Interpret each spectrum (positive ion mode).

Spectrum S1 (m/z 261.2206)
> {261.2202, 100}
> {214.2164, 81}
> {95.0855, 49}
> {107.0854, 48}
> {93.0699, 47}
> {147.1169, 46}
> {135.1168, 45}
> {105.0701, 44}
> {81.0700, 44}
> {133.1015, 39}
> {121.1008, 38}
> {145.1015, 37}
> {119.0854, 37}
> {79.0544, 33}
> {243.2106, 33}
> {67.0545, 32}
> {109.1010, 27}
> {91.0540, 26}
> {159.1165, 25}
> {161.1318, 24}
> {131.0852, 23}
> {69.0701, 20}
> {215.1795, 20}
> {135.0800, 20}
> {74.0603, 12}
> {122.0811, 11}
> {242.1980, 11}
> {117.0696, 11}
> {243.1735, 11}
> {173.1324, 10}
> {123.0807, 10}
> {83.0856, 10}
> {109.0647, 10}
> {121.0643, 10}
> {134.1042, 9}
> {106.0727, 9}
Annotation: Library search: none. No formula scored well. Neutral losses: H2O to 243.2106, C2H6O to 215.1795. Fragments with one fitting formula: 173.1324 C13H17+, 161.1318 C12H17+, 159.1165 C12H15+, 147.1169 C11H15+, 145.1015 C11H13+, 135.1168 C10H15+, 133.1015 C10H13+, 131.0852 C10H11+, 123.0807 C8H11O+, 121.1008 C9H13+, 119.0854 C9H11+, 117.0696 C9H9+, 109.1010 C8H13+, 109.0647 C7H9O+, 107.0854 C8H11+, 105.0701 C8H9+, 95.0855 C7H11+, 93.0699 C7H9+, 91.0540 C7H7+, 83.0856 C6H11+, 81.0700 C6H9+, 79.0544 C6H7+, 69.0701 C5H9+, 67.0545 C5H7+. Commonly read as 91.0540 (benzyl or tropylium), though other structures fit. RT = 4.4 min

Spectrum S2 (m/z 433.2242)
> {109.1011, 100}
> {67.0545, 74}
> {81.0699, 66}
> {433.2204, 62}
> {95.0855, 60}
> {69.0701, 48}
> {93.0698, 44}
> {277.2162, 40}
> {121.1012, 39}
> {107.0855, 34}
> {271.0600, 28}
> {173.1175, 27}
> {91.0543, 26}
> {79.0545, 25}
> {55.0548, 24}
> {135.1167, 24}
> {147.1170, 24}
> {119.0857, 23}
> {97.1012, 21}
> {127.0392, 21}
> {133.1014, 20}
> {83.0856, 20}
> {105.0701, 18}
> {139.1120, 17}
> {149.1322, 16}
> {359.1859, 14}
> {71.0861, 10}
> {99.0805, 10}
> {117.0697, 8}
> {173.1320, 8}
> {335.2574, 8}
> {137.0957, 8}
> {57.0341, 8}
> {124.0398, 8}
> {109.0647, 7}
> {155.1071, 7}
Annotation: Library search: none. Tentative formulas, best first: C24H34ClN2O3+ 0.11. Fragments with one fitting formula: 173.1320 C13H17+, 173.1175 C9H17O3+, 155.1071 C9H15O2+, 149.1322 C11H17+, 147.1170 C11H15+, 139.1120 C9H15O+, 135.1167 C10H15+, 133.1014 C10H13+, 127.0392 C6H7O3+, 124.0398 C6H6NO2+, 121.1012 C9H13+, 119.0857 C9H11+, 117.0697 C9H9+, 109.1011 C8H13+, 109.0647 C7H9O+, 107.0855 C8H11+, 105.0701 C8H9+, 99.0805 C6H11O+, 97.1012 C7H13+, 95.0855 C7H11+, 93.0698 C7H9+, 91.0543 C7H7+, 83.0856 C6H11+, 81.0699 C6H9+, 79.0545 C6H7+, 71.0861 C5H11+, 69.0701 C5H9+, 67.0545 C5H7+, 57.0341 C3H5O+, 55.0548 C4H7+. Commonly read as 91.0543 (benzyl or tropylium), though other structures fit. RT = 4.3 min

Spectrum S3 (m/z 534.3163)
> {104.1069, 100} [C5H14NO+]
> {184.0732, 97} [C5H15NO4P+]
> {86.0965, 26} [C5H12N+]
> {534.3183, 15} [precursor]
> {124.9996, 7} [C2H6O4P+]
> {188.0699, 5} [C11H10NO2+]
> {60.0811, 3}
> {81.0701, 2}
Annotation: Probably PC 18:2, C26H48NO8P, as [M+H]+. Estimated probability 0.88. RT = 4.4 min

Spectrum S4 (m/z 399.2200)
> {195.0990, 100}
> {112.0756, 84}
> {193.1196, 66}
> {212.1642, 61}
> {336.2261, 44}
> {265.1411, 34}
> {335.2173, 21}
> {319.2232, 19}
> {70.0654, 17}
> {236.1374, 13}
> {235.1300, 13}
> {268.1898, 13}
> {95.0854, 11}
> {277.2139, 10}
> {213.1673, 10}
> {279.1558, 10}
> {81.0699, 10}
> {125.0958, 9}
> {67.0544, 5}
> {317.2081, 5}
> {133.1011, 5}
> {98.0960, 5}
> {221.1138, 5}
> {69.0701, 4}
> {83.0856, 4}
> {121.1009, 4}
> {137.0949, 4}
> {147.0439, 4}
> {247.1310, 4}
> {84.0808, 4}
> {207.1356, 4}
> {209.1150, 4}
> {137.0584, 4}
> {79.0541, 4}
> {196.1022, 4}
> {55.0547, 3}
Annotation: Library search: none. No formula scored well. Fragments with one fitting formula: 125.0958 C8H13O+, 112.0756 C6H10NO+, 95.0854 C7H11+, 81.0699 C6H9+, 70.0654 C4H8N+, 67.0544 C5H7+. Commonly read as 70.0654 (proline immonium), though other structures fit. RT = 4.3 min

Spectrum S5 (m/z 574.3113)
> {104.1069, 100} [C5H14NO+]
> {515.2375, 40} [C23H41NaO9P+ loss of C3H9N]
> {391.2458, 24} [C21H36NaO5+]
> {86.0965, 17} [C5H12N+]
> {146.9817, 10} [C2H5NaO4P+]
> {70.0652, 3}
> {574.3117, 3} [precursor]
> {516.2388, 2}
Annotation: Tentatively the lipid LPC 18:2;O2 (C26H50NO9P, [M+Na]+). Estimated probability 0.79. RT = 4.4 min

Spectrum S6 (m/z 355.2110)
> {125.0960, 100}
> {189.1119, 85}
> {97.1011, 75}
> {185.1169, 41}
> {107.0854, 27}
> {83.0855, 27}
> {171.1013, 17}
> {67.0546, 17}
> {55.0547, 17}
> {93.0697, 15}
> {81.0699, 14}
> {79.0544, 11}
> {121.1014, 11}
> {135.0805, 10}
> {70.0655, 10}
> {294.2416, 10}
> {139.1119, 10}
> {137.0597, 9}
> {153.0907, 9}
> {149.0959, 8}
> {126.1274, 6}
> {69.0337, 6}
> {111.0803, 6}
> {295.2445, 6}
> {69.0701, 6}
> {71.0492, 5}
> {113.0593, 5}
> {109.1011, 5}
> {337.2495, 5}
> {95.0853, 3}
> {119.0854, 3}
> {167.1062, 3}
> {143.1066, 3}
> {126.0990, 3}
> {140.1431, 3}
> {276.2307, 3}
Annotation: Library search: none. No formula scored well. Fragments with one fitting formula: 149.0959 C10H13O+, 139.1119 C9H15O+, 135.0805 C9H11O+, 126.1274 C8H16N+, 125.0960 C8H13O+, 121.1014 C9H13+, 111.0803 C7H11O+, 109.1011 C8H13+, 107.0854 C8H11+, 97.1011 C7H13+, 93.0697 C7H9+, 83.0855 C6H11+, 81.0699 C6H9+, 79.0544 C6H7+, 71.0492 C4H7O+, 70.0655 C4H8N+, 69.0701 C5H9+, 69.0337 C4H5O+, 67.0546 C5H7+, 55.0547 C4H7+. RT = 4.3 min

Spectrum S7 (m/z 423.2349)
> {423.2349, 100} [precursor]
> {295.1510, 12} [C14H24NaO5+]
> {95.0855, 6} [C7H11+]
> {109.1010, 5} [C8H13+]
> {133.1010, 3} [C10H13+]
> {81.0701, 3} [C6H9+]
> {107.0854, 3} [C8H11+]
> {201.1633, 3} [C15H21+]
> {121.1008, 3} [C9H13+]
> {135.1173, 3} [C10H15+]
> {173.1319, 2} [C13H17+]
> {309.1662, 2} [C15H26NaO5+]
> {149.1323, 2} [C11H17+]
> {184.0730, 2} [C9H12O4+•]
> {159.1165, 2} [C12H15+]
> {161.1323, 2} [C12H17+]
> {325.1619, 2} [C15H26NaO6+ loss of C6H10O]
> {203.1788, 2} [C15H23+]
> {119.0854, 2} [C9H11+]
> {105.0698, 2} [C8H9+]
> {145.1009, 2} [C11H13+]
> {147.1165, 2} [C11H15+]
> {189.1630, 2} [C14H21+]
> {123.1165, 2} [C9H15+]
> {163.1477, 1} [C12H19+]
> {93.0698, 1} [C7H9+]
> {187.1476, 1} [C14H19+]
> {215.1805, 1}
> {177.1632, 1} [C13H21+]
> {349.1983, 1} [C18H30NaO5+ loss of C3H6O2]
> {131.0852, 1} [C10H11+]
> {83.0856, 1} [C6H11+]
> {202.1674, 1}
> {175.1480, 1} [C13H19+]
> {104.1068, 1}
> {188.1515, 1}
Annotation: Ion formula probably C21H36NaO7+. Estimated probability 0.50. RT = 4.4 min

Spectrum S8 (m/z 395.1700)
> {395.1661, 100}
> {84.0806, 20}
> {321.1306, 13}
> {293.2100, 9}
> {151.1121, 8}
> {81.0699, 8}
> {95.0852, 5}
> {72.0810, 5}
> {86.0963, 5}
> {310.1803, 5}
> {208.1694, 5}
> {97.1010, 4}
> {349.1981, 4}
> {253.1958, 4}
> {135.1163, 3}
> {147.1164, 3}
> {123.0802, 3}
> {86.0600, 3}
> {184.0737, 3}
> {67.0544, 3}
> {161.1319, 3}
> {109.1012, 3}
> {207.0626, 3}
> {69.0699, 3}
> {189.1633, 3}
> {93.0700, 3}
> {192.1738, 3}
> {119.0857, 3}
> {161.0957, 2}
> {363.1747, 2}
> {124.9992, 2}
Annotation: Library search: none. No formula scored well. Fragments with one fitting formula: 161.1319 C12H17+, 151.1121 C10H15O+, 147.1164 C11H15+, 135.1163 C10H15+, 123.0802 C8H11O+, 119.0857 C9H11+, 109.1012 C8H13+, 97.1010 C7H13+, 95.0852 C7H11+, 93.0700 C7H9+, 86.0963 C5H12N+, 86.0600 C4H8NO+, 84.0806 C5H10N+, 81.0699 C6H9+, 72.0810 C4H10N+, 69.0699 C5H9+, 67.0544 C5H7+. Commonly read as 84.0806 (lysine or pipecolate immonium), though other structures fit. RT = 4.3 min

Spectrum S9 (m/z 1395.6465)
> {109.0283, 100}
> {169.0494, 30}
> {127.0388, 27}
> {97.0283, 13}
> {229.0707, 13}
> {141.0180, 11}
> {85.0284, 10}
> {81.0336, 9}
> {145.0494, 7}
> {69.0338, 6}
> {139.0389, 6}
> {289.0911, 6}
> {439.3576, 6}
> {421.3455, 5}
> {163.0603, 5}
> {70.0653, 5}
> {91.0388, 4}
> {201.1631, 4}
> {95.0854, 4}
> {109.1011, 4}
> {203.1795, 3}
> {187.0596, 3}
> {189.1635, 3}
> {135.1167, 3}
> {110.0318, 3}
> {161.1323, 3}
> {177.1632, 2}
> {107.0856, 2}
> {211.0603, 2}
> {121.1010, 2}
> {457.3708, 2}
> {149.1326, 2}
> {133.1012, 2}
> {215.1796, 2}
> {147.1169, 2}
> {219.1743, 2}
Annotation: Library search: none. No formula scored well. Fragments with one fitting formula: 139.0389 C7H7O3+, 127.0388 C6H7O3+, 109.0283 C6H5O2+, 97.0283 C5H5O2+, 85.0284 C4H5O2+, 81.0336 C5H5O+, 69.0338 C4H5O+. RT = 4.3 min

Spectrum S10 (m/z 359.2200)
> {81.0699, 100} [C6H9+]
> {277.2158, 97} [C18H29O2+ loss of C4H2O2]
> {93.0697, 74} [C7H9+]
> {187.1151, 62}
> {107.0855, 61} [C8H11+]
> {95.0853, 61} [C7H11+]
> {67.0544, 56} [C5H7+]
> {125.0958, 52} [C8H13O+]
> {109.1011, 47} [C8H13+]
> {119.0853, 42} [C9H11+]
> {79.0544, 41} [C6H7+]
> {83.0854, 41} [C6H11+]
> {97.1009, 39} [C7H13+]
> {71.0857, 36} [C5H11+]
> {189.1119, 36} [C9H17O4+]
> {133.1009, 35} [C10H13+]
> {135.1164, 33} [C10H15+]
> {105.0698, 33} [C8H9+]
> {121.1011, 32} [C9H13+]
> {99.0805, 32} [C6H11O+]
> {359.2231, 29} [precursor]
> {55.0547, 29} [C4H7+]
> {295.2263, 28}
> {151.1116, 27} [C10H15O+]
> {91.0542, 26} [C7H7+]
> {161.1328, 24} [C12H17+]
> {149.1322, 24} [C11H17+]
> {69.0701, 23} [C5H9+]
> {147.1168, 22} [C11H15+]
> {165.1277, 20} [C11H17O+]
> {137.0961, 12} [C9H13O+]
> {249.2213, 11}
> {135.0802, 10} [C9H11O+]
> {278.2210, 10}
> {69.0337, 10} [C4H5O+]
> {111.0804, 10} [C7H11O+]
Annotation: Ion formula probably C22H31O4+. This scan alone may not settle the call. Estimated probability 0.72. RT = 4.3 min

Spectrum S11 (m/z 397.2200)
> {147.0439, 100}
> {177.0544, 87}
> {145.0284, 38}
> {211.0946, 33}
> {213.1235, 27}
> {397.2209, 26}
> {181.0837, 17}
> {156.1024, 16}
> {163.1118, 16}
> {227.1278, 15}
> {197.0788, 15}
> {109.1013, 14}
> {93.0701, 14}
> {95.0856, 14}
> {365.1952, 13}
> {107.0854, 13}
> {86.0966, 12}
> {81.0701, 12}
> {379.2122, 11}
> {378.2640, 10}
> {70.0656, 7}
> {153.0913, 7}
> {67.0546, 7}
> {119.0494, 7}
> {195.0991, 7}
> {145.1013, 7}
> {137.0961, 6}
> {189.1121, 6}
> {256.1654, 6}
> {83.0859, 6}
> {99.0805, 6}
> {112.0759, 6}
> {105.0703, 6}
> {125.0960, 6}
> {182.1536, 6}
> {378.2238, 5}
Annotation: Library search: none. No formula scored well. Neutral losses: CH4O to 365.1952. Fragments with one fitting formula: 163.1118 C11H15O+, 156.1024 C8H14NO2+, 153.0913 C9H13O2+, 145.1013 C11H13+, 137.0961 C9H13O+, 125.0960 C8H13O+, 112.0759 C6H10NO+, 109.1013 C8H13+, 107.0854 C8H11+, 105.0703 C8H9+, 99.0805 C6H11O+, 95.0856 C7H11+, 93.0701 C7H9+, 86.0966 C5H12N+, 83.0859 C6H11+, 81.0701 C6H9+, 70.0656 C4H8N+, 67.0546 C5H7+. RT = 4.4 min

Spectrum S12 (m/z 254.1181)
> {254.1177, 100} [precursor]
> {227.0818, 44}
> {93.0696, 18} [C7H9+]
> {107.0850, 14} [C8H11+]
> {199.0746, 13}
> {109.0281, 12} [C6H5O2+]
> {95.0855, 7} [C7H11+]
> {81.0697, 7} [C6H9+]
> {105.0698, 7} [C8H9+]
> {97.1010, 6} [C7H13+]
> {157.1009, 6}
> {79.0542, 6} [C6H7+]
> {100.0753, 6} [C5H10NO+]
> {119.0852, 6} [C9H11+]
> {183.1166, 6}
> {109.1008, 5} [C8H13+]
> {55.0546, 5} [C4H7+]
> {121.1011, 5} [C9H13+]
> {69.0701, 5} [C5H9+]
> {91.0541, 5} [C7H7+]
> {143.0850, 5}
> {67.0544, 5} [C5H7+]
> {81.0337, 5} [C5H5O+]
> {224.1183, 4}
> {243.8509, 4}
> {137.0234, 4}
> {226.0858, 4}
> {185.0953, 4}
> {197.1313, 4}
> {135.1164, 4} [C10H15+]
> {208.1691, 4}
> {161.0951, 4}
> {139.0570, 4} [C8H11S+]
> {199.1479, 3}
> {237.1636, 3}
> {169.0989, 3}
Annotation: Ion C11H21NNaO2S+, likely [M+Na]+ of C11H21NO2S; structure open. Another ion of the same compound would help confirm this. Estimated probability 0.81. RT = 4.3 min

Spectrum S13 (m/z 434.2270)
> {67.0545, 100} [C5H7+]
> {109.1012, 87} [C8H13+]
> {81.0700, 85} [C6H9+]
> {95.0854, 81} [C7H11+]
> {146.9815, 70} [C2H5NaO4P+]
> {93.0698, 62} [C7H9+]
> {229.1792, 59} [C13H25O3+]
> {69.0702, 59} [C5H9+]
> {107.0857, 57} [C8H11+]
> {119.0855, 43} [C9H11+]
> {375.1535, 39} [C15H29NaO7P+ loss of C3H9N]
> {86.0966, 39} [C5H12N+]
> {121.1013, 37} [C9H13+]
> {83.0854, 37} [C6H11+]
> {105.0698, 34} [C8H9+]
> {277.2154, 32}
> {133.1011, 32} [C10H13+]
> {135.1166, 31} [C10H15+]
> {161.1325, 30} [C12H17+]
> {79.0544, 30} [C6H7+]
> {173.1173, 30} [C9H17O3+]
> {147.1165, 27} [C11H15+]
> {91.0543, 26} [C7H7+]
> {159.1170, 24} [C12H15+]
> {55.0547, 24} [C4H7+]
> {71.0857, 22} [C5H11+]
> {139.1114, 22} [C9H15O+]
> {57.0339, 21} [C3H5O+]
> {149.1328, 21} [C11H17+]
> {83.0491, 20} [C5H7O+]
> {359.1881, 19}
> {125.0962, 19} [C8H13O+]
> {434.2244, 19} [precursor]
> {295.2259, 18}
> {145.1010, 11} [C11H13+]
> {137.0956, 11} [C9H13O+]
Annotation: Probably LPC 10:0, C18H38NO7P, as [M+Na]+. Estimated probability 0.75. RT = 4.3 min

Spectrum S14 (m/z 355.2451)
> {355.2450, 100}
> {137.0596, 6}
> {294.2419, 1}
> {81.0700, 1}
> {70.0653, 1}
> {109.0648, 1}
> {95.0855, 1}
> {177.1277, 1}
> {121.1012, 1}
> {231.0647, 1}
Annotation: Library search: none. No formula scored well. Fragments with one fitting formula: 121.1012 C9H13+, 109.0648 C7H9O+, 95.0855 C7H11+, 81.0700 C6H9+, 70.0653 C4H8N+. Commonly read as 70.0653 (proline immonium), though other structures fit. RT = 4.4 min

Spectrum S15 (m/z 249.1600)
> {137.0596, 100}
> {203.1429, 51}
> {125.0959, 38}
> {107.0855, 36} [C8H11+]
> {81.0699, 35} [C6H9+]
> {231.1379, 34}
> {185.1321, 32} [C14H17+ loss of C3H5Na]
> {159.1168, 28} [C12H15+ loss of C5H7Na]
> {119.0854, 26} [C9H11+]
> {79.0544, 26} [C6H7+]
> {147.0803, 24}
> {95.0854, 19} [C7H11+]
> {151.1116, 18}
> {121.1010, 17} [C9H13+]
> {105.0699, 16} [C8H9+]
> {145.1008, 15} [C11H13+]
> {91.0540, 15} [C7H7+]
> {133.1011, 15} [C10H13+]
> {175.0753, 14}
> {93.0698, 14} [C7H9+]
> {67.0546, 13} [C5H7+]
> {157.1010, 13} [C12H13+ loss of C5H9Na]
> {117.0698, 13} [C9H9+]
> {143.0851, 13} [C11H11+]
> {232.1369, 12}
> {213.1270, 12}
> {135.0804, 12}
> {109.0648, 11}
> {103.0540, 11} [C8H7+]
> {133.0645, 11}
> {147.1161, 10} [C11H15+]
> {121.0647, 10}
> {111.0439, 9}
> {147.0439, 9}
> {129.0695, 9} [C10H9+]
> {175.1478, 9} [C13H19+ loss of C4H3Na]
Annotation: Ion formula probably C17H22Na+. Another ion of the same compound would help confirm this. Estimated probability 0.78. RT = 4.3 min

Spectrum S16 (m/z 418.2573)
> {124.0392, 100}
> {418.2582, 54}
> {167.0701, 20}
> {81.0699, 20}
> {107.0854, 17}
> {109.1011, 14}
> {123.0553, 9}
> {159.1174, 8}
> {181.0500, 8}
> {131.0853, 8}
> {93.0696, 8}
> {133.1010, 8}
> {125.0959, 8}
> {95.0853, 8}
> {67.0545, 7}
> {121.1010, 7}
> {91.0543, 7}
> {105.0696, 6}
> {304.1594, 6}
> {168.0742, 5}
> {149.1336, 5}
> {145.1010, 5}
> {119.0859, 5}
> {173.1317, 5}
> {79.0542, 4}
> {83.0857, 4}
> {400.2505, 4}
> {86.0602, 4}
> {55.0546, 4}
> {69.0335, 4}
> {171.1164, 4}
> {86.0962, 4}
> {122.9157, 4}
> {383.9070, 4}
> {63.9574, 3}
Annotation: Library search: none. Tentative formulas, best first: C24H36NO5+ 0.86. The first would be C24H35NO5 as [M+H]+. Assuming C24H36NO5+: peaks explained: 181.0500 C9H9O4+, 173.1317 C13H17+, 167.0701 C9H11O3+, 159.1174 C12H15+, 145.1010 C11H13+, 133.1010 C10H13+, 131.0853 C10H11+, 125.0959 C8H13O+, 124.0392 C6H6NO2+, 121.1010 C9H13+, 119.0859 C9H11+, 109.1011 C8H13+, 107.0854 C8H11+, 105.0696 C8H9+, 95.0853 C7H11+, 93.0696 C7H9+, 91.0543 C7H7+, 86.0602 C4H8NO+, 83.0857 C6H11+, 81.0699 C6H9+, 79.0542 C6H7+, 69.0335 C4H5O+, 67.0545 C5H7+, 55.0546 C4H7+. RT = 4.4 min

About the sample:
Source given for the study: C57BL/6N
Instrument: Q Exactive
Study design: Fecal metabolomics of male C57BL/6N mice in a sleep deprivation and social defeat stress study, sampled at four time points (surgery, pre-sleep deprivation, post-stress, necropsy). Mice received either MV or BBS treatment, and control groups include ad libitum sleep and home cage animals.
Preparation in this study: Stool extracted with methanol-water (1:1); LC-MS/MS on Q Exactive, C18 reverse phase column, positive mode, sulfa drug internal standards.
Sample: material: control food; latitude and longitude as deposited: 42.06 N, 87.67 W; time: pre sleep deprivation; method: C18 reverse phase, positive mode, Q Exactive; extract: methanol-water (1:1)
Project: ONR Primary - Stool
